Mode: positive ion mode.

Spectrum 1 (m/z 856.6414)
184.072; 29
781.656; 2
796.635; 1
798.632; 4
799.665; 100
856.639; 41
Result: Best ion formula, uncertain: C48H91NO9P+. RT 7.7 min.

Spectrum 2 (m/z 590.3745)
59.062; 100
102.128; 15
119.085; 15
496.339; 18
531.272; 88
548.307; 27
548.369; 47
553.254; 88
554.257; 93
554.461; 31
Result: Small ions: 119.085 C9H11+, 102.128 C6H16N+. Formula: undetermined. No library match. RT 2.1 min.

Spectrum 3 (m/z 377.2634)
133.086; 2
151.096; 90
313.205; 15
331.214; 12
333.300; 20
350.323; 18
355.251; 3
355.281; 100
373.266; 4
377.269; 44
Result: Best ion formula, uncertain: C21H38NaO4+. Another ion of the same compound would help confirm this. Much of the strong signal is not assigned to this ion. RT 2.3 min.

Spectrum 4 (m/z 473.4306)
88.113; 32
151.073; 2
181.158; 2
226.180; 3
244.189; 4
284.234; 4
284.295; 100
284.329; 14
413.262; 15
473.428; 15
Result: Formula candidates: C27H57N2O4+ 0.68. If C27H57N2O4+: fragments: 284.329 C19H42N+, 284.295 C18H38NO+, 88.113 C5H14N+. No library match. RT 3.1 min.

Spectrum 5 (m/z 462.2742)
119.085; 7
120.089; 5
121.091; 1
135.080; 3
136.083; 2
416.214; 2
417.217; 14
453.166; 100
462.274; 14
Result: Losses from the precursor: C2H7N to 417.217. Small ions: 119.085 C9H11+. Formula: undetermined. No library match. RT 0.9 min.

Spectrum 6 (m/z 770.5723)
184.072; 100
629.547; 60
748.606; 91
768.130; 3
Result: Best ion formula, uncertain: C43H81NO8P+. This scan alone may not settle the call. RT 7.3 min.
Annotated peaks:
- 184.072 C5H15NO4P+
- 629.547 C41H73O4+

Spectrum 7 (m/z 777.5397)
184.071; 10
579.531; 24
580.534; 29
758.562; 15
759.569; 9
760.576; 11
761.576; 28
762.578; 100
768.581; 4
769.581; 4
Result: Best ion formula, uncertain: C45H78O8P+. Another ion of the same compound would help confirm this. Much of the strong signal is not assigned to this ion. RT 6.4 min.

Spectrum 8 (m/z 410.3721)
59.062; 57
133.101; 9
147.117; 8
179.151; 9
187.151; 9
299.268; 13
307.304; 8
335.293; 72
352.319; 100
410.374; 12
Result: Small ions: 147.117 C11H15+, 133.101 C10H13+. Formula: undetermined. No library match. RT 2.1 min.

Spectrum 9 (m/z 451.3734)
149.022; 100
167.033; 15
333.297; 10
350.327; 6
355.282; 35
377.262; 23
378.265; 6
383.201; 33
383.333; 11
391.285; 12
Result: Best ion formula, uncertain: C26H52NaO4+. RT 2.3 min.

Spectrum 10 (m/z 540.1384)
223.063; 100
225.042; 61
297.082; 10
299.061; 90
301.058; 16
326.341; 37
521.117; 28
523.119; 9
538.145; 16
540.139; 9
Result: Likely siloxane background ion. RT 4.4 min.

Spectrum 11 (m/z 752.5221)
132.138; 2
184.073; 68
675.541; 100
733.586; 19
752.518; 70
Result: Best ion formula, uncertain: C42H75NO8P+. RT 5.2 min.

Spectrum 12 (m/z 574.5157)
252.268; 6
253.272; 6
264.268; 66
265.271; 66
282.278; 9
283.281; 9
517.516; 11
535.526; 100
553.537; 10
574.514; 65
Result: Composition C35H69NNaO3+; not identified further. Much of the strong signal is not assigned to this ion. RT 7.2 min.

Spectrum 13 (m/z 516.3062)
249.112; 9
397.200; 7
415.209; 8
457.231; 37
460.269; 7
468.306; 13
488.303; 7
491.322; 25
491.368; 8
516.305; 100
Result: A weak lead: LPC 16:1, C24H48NO7P, [M+Na]+. RT 1.2 min.
Annotated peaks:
- 249.112 C14H17O4+
- 457.231 C21H39NaO7P+ (C3H9N lost)
- 468.306 C22H47NO7P+ (C2HNa lost)
- 516.305 C24H48NNaO7P+ precursor

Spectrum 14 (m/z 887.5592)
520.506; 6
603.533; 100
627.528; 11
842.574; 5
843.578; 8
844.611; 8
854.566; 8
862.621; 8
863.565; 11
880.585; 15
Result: Best ion formula, uncertain: C47H84O13P+. Another ion of the same compound would help confirm this. RT 5.8 min.
Annotated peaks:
- 603.533 C39H71O4+

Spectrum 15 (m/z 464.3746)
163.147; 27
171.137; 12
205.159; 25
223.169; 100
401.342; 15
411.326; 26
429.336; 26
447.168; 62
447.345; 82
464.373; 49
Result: Small ions: 163.147 C12H19+. Formula: undetermined. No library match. RT 1.5 min.

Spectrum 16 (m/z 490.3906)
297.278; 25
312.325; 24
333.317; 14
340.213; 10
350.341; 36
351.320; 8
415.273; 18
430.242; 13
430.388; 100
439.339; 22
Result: Best ion formula, uncertain: C27H56NO4S+. RT 4.1 min.
Annotated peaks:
- 297.278 C19H37O2+
- 312.325 C20H42NO+
- 350.341 C23H44NO+
- 430.388 C25H52NO4+ (C2H4S lost)

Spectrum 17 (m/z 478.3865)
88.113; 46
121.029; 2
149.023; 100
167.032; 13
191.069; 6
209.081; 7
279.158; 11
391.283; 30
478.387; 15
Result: Best ion formula, uncertain: C29H52NO4+. RT 2.9 min.
Annotated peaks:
- 88.113 C5H14N+
- 149.023 C8H5O3+
- 191.069 C11H11O3+
- 209.081 C11H13O4+
- 279.158 C16H23O4+
- 391.283 C24H39O4+ (C5H13N lost)
- 478.387 C29H52NO4+ precursor

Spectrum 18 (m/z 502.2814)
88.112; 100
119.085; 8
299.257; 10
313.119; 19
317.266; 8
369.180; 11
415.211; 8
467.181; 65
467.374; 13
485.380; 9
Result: Small ions: 119.085 C9H11+, 88.112 C5H14N+. Formula: undetermined. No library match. RT 0.8 min.

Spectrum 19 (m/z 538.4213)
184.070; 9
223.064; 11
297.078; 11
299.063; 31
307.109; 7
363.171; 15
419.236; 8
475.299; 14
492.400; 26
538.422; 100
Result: Best ion formula, uncertain: C28H61NO6P+. RT 4.0 min.

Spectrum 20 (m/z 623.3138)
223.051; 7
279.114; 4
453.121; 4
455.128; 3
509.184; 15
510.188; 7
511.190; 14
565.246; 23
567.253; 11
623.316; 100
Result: Best ion formula, uncertain: C33H51O7P2+. What was isolated is the M+2 isotope of that ion. RT 4.7 min.

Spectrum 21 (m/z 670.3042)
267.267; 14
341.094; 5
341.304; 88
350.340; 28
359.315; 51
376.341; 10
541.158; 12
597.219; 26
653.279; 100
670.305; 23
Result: Losses from the precursor: NH3 to 653.279. Formula candidates: C32H48NO14+ 0.82. Top candidate: [M+NH4]+ of C32H44O14. If C32H48NO14+: fragments: 653.279 C32H45O14+, 597.219 C28H37O14+, 341.304 C21H41O3+, 267.267 C18H35O+. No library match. RT 3.7 min.

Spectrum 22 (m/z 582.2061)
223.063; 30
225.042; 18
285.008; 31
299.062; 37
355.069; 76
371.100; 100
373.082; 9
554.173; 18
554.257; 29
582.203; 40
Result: Likely siloxane background ion. RT 3.0 min.

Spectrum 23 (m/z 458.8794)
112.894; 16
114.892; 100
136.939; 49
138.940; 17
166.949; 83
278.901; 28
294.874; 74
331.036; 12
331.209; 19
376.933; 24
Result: Likely inorganic or metal-containing ion. RT 0.4 min.

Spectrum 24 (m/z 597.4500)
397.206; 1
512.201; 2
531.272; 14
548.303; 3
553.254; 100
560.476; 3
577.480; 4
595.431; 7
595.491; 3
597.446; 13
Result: Best ion formula, uncertain: C36H62NaO5+. Another ion of the same compound would help confirm this. Much of the strong signal is not assigned to this ion. RT 2.2 min.

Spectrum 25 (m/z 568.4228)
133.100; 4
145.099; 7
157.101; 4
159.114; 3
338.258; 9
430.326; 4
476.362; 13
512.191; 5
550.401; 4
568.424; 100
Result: Small ions: 157.101 C12H13+, 133.100 C10H13+. Formula: undetermined. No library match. RT 4.7 min.

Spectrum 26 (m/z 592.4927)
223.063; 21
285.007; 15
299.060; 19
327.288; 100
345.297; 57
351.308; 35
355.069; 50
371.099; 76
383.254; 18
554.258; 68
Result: Best ion formula, uncertain: C36H66NO5+. RT 3.2 min.

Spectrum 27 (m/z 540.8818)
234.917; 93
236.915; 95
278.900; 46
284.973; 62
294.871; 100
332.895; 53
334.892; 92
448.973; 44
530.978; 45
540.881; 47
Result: Likely inorganic or metal-containing ion. RT 0.4 min.

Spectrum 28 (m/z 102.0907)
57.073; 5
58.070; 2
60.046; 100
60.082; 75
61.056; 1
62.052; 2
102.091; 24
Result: Best ion formula, uncertain: C5H12NO+. RT 5.1 min.

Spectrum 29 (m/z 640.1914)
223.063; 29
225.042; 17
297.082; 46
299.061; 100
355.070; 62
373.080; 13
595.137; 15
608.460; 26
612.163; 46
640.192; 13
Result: Likely siloxane background ion. RT 5.3 min.

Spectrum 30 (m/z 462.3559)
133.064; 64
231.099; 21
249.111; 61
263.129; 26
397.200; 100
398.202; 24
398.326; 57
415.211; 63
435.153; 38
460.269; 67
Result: Formula: undetermined. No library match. RT 1.2 min.

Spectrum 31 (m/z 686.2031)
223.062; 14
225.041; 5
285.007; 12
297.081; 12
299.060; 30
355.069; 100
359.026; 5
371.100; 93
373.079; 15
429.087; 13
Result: Likely siloxane background ion. RT 6.1 min.

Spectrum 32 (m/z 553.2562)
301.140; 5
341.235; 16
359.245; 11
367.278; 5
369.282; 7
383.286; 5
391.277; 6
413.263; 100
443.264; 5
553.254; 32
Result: Formula candidates: C27H41N2O8S+ 0.08. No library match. RT 3.2 min.

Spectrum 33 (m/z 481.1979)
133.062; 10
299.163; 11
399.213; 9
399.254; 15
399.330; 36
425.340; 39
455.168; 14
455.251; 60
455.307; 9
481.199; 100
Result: Best ion formula, uncertain: C26H34KO6+. Another ion of the same compound would help confirm this. Much of the strong signal is not assigned to this ion. RT 1.2 min.

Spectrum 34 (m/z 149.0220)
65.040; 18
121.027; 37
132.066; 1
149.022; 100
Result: Best ion formula, uncertain: C8H5O3+. RT 4.4 min.
Annotated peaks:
- 121.027 C7H5O2+ (CO lost)
- 149.022 C8H5O3+ precursor

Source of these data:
Run type: pooled QC
Study: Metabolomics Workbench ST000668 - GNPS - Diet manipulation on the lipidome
